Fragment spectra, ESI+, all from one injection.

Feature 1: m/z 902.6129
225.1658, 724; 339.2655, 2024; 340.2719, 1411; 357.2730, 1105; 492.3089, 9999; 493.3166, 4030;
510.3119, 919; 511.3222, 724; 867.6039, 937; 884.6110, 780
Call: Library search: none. Formula: undetermined. RT 13.1 min.

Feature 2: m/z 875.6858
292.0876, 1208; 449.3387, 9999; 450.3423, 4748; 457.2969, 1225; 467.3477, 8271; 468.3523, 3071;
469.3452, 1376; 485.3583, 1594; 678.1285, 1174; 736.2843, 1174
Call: Ion formula probably C58H92NaO4+. This ion alone may not settle the call. RT 12.0 min.

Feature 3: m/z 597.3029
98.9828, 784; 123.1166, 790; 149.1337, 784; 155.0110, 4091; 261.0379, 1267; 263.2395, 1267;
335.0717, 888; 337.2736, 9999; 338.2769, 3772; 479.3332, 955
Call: Fragment formulas: 337.2736 C21H37O3+, 335.0717 C9H20O11P+, 261.0379 C13H9O6+, 123.1166 C9H15+. A weak lead: LPI 18:2, C27H49O12P, [M+H]+. RT 8.6 min.

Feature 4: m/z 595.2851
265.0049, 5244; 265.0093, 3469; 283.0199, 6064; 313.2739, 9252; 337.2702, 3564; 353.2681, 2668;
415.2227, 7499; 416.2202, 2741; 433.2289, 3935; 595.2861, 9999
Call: A weak lead: LPI 16:0, C25H49O12P, [M+Na]+. RT 8.9 min.

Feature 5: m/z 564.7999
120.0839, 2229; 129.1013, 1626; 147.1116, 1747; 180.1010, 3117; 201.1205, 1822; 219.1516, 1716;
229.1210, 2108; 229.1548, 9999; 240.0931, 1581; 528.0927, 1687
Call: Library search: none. Formula: undetermined. Fragments with one fitting formula: 147.1116 C6H15N2O2+. RT 5.3 min.

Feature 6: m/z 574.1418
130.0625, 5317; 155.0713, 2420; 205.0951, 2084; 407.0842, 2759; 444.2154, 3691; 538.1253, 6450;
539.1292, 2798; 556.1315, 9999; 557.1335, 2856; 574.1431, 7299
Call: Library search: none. Formula: undetermined. Mass differences fit H2O to 556.1315. RT 5.8 min.

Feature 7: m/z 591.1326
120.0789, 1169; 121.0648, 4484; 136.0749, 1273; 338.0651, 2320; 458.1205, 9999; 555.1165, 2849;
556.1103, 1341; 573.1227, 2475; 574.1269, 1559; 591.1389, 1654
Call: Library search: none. Formula: undetermined. Mass differences fit H2O to 573.1227. Fragments with one fitting formula: 121.0648 C8H9O+. RT 5.0 min.

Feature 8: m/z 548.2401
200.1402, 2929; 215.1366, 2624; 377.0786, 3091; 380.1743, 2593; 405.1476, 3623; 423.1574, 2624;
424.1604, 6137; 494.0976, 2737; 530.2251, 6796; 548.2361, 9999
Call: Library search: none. Formula: undetermined. RT 5.4 min.

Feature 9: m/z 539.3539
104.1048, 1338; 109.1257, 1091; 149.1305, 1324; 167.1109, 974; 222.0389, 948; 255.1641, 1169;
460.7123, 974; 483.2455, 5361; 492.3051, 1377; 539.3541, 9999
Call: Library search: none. Formula: undetermined. RT 8.8 min.

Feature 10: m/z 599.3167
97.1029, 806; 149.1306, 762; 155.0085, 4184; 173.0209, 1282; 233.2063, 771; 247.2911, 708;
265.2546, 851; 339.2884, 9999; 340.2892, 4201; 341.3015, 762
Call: Main product ions: 341.3015 C21H41O3+, 339.2884 C21H39O3+, 173.0209 C3H10O6P+. Likely the lipid LPI 18:1 (C27H51O12P, [M+H]+). RT 9.2 min.

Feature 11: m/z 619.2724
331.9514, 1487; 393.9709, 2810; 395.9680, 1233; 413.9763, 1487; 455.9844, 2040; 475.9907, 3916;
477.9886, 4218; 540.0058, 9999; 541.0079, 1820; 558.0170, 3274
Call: Ion formula probably C33H39N4O8+. A better scan would help confirm this. Much of the strong signal is not assigned to this ion. RT 5.7 min.

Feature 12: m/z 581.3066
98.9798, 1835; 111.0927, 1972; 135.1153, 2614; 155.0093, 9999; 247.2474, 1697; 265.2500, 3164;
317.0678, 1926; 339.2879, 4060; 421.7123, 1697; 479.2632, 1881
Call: Ion formula probably C27H50O11P+. This ion alone may not settle the call. RT 9.1 min.

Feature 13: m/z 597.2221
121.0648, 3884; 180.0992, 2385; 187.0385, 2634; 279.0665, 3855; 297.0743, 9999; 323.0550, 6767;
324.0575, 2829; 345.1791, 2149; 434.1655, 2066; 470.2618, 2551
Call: Ion formula probably C34H33N2O8+. RT 5.7 min.
Chance of each structure for C34H32N2O8 [M+H]+: Cannabisin B, O=C(NCCc1ccc(O)cc1)C1=Cc2cc(O)c(O)cc2C(c2ccc(O)c(O)c2)C1C(=O)NCCc1ccc(O)cc1 21% | O=C(C=Cc1cc(O)c2c(c1)C(C(=O)NCCc1ccc(O)cc1)C(c1ccc(O)c(O)c1)O2)NCCc1ccc(O)cc1 9% | O=C(C=C1c2cc(O)c(O)cc2C(c2ccc(O)c(O)c2)C1C(=O)NCCc1ccc(O)cc1)NCCc1ccc(O)cc1 7% | other 63%

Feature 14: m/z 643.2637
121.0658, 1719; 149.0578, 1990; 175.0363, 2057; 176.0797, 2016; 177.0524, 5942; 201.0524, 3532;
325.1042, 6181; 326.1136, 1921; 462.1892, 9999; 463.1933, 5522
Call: Assigned ions: 463.1933 C24H31O9+, 462.1892 C27H28NO6+, 325.1042 C19H17O5+, 201.0524 C12H9O3+. Tentatively Cannabisin E, COc1cc(C(O)C(Oc2ccc(C=CC(=O)NCCc3ccc(O)cc3)cc2OC)C(=O)NCCc2ccc(O)cc2)ccc1O or a related isomer (C36H38N2O9, [M+H]+). RT 5.8 min.
Chance of each structure for C36H38N2O9 [M+H]+: Cannabisin E, COc1cc(C(O)C(Oc2ccc(C=CC(=O)NCCc3ccc(O)cc3)cc2OC)C(=O)NCCc2ccc(O)cc2)ccc1O 35% | COc1cc(C=CC(=O)NCCc2ccc(O)cc2)cc(OC(C(=O)NCCc2ccc(O)cc2)C(O)c2ccc(O)c(OC)c2)c1 21% | other 44%

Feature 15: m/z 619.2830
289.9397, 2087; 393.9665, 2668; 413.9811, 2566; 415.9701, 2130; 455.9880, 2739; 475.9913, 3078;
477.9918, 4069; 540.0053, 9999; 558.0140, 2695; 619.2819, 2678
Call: Ion formula C27H49NaO12P+; adduct and structure open. This ion alone may not settle the call. Much of the strong signal is not assigned to this ion. RT 8.6 min.

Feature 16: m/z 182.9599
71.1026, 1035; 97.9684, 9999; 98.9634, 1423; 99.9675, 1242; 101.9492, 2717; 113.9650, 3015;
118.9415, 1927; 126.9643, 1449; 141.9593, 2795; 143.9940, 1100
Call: Reads as inorganic or metal-containing ion. RT 16.9 min.

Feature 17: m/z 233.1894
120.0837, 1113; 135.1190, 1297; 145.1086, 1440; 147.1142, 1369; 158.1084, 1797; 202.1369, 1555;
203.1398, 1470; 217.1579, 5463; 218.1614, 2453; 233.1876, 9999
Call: Ion formula probably C16H25O+. RT 6.6 min.

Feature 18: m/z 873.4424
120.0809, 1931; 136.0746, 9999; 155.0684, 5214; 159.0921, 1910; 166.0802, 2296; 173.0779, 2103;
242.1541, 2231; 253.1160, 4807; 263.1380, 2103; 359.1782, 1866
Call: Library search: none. Formula: undetermined. Fragments with one fitting formula: 120.0809 C8H10N+. RT 5.7 min.

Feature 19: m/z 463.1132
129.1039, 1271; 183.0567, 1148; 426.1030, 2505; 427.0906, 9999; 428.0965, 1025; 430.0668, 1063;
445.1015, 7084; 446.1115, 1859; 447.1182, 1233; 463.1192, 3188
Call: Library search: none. Candidate ion formulas, none certain: C21H25BrFN4O2+, score 0.11. Mass differences fit H2O to 445.1015, 2 H2O to 427.0906. RT 5.1 min.

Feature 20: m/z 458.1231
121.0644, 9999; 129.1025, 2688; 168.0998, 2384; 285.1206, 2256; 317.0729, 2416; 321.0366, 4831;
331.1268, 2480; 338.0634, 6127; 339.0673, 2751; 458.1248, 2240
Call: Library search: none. Formula: undetermined. Fragments with one fitting formula: 129.1025 C6H13N2O+. RT 4.9 min.

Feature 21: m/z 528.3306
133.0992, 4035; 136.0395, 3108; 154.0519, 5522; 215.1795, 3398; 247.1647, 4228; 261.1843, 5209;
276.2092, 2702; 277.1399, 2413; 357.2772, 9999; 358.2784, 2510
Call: Peaks explained: 357.2772 C24H37O2+, 261.1843 C17H25O2+. [M+H]+ of C31H45NO6; probably CC(CCC(=O)O)C1CCC2C3C(O)CC4CC(Nc5c(O)cccc5C(=O)O)CCC4(C)C3CCC12C or a near isomer. RT 6.7 min.

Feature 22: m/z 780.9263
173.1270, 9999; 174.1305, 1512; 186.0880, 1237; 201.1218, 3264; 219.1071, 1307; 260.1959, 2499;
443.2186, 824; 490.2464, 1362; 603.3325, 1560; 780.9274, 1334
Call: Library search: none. Formula: undetermined. RT 5.1 min.

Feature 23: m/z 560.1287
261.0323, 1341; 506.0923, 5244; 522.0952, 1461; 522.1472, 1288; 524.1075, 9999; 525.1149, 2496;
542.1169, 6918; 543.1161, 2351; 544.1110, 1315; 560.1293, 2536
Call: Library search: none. Candidate ion formulas, none certain: C28H22N3O10+, score 0.22. Mass differences fit H2O to 542.1169, 2 H2O to 524.1075. RT 5.8 min.

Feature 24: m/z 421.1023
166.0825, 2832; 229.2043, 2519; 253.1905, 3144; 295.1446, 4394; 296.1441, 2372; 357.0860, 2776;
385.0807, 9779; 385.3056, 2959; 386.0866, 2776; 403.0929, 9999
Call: Fragments: 403.0929 C22H15N2O6+, 385.0807 C22H13N2O5+, 357.0860 C21H13N2O4+. Tentatively O=C1c2c(O)ccc(Nc3ccccc3CCO)c2C(=O)c2c([N+](=O)[O-])ccc(O)c21 or a related isomer (C22H16N2O7, [M+H]+). RT 6.9 min.

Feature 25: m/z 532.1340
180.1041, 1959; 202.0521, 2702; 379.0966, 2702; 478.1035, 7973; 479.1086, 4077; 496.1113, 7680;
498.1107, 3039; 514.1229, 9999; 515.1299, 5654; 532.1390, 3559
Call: Assigned ions: 514.1229 C27H20N3O8+, 496.1113 C27H18N3O7+, 479.1086 C24H19N2O9+, 478.1035 C27H16N3O6+. Ion formula probably C27H22N3O9+. RT 5.7 min.

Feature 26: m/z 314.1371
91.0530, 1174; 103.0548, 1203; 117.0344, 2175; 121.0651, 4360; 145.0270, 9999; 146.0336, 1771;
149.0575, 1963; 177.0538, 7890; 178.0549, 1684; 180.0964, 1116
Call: Ion formula probably C18H20NO4+. A better scan would help confirm this. RT 5.1 min.

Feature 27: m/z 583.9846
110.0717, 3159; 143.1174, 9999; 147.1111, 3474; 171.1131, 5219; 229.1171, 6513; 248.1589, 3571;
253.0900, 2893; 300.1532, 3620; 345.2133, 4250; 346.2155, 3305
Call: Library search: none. Formula: undetermined. Fragments with one fitting formula: 147.1111 C6H15N2O2+. RT 5.4 min.

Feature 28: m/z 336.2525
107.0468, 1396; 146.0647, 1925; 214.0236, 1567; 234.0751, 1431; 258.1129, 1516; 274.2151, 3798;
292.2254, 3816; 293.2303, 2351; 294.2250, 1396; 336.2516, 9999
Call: Main product ions: 292.2254 C18H30NO2+, 274.2151 C18H28NO+. Ion formula probably C20H34NO3+. Much of the strong signal is not assigned to this ion. RT 5.3 min.

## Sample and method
The study covers: Homo sapiens, Rattus norvegicus
Acquired on: maXis
Preparation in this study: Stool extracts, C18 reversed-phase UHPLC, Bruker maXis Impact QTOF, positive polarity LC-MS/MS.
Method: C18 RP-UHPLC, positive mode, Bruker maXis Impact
Material: stool
Dataset: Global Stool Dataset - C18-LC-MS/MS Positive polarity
Keywords: Stool
MassIVE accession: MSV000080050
